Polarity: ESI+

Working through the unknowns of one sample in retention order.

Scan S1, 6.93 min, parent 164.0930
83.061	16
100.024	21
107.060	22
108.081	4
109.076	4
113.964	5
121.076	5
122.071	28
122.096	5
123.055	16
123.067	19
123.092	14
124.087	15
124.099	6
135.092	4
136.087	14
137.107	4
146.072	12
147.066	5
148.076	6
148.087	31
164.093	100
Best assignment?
Composition C7H10N5+; not identified further.

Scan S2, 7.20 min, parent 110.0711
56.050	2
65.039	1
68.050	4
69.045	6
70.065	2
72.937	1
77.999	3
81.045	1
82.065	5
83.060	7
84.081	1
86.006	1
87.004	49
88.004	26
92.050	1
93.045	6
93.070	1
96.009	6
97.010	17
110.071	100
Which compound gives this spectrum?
Best ion formula, uncertain: C5H8N3+. This spectrum alone may not be enough to confirm it.

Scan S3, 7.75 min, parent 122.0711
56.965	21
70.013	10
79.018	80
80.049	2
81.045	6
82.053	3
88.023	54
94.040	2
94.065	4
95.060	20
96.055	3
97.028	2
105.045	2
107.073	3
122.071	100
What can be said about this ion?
Best ion formula, uncertain: C6H8N3+. Possibly formed in the source.

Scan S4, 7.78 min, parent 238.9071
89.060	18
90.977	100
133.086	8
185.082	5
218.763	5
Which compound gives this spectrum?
Likely inorganic or metal-containing ion.

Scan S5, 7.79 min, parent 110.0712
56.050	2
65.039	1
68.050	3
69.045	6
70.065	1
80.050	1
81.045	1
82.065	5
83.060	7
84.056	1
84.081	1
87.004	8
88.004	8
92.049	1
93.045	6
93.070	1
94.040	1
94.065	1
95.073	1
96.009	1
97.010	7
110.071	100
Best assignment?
Best ion formula, uncertain: C5H8N3+. This spectrum alone may not be enough to confirm it.

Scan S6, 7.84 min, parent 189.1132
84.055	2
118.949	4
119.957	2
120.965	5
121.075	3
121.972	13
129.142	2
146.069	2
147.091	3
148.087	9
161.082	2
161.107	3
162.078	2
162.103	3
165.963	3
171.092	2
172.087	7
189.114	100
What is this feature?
Likely inorganic or metal-containing ion.

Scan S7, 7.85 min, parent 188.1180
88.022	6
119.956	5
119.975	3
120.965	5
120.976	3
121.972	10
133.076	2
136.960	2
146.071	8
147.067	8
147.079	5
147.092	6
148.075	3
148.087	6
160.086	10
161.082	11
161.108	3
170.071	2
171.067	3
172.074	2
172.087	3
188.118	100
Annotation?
Best ion formula, uncertain: C11H14N3+.

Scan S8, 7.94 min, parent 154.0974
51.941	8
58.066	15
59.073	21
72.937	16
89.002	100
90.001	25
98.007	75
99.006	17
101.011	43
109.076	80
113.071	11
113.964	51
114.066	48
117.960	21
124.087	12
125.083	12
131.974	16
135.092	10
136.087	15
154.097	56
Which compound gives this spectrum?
Best ion formula, uncertain: C7H12N3O+.
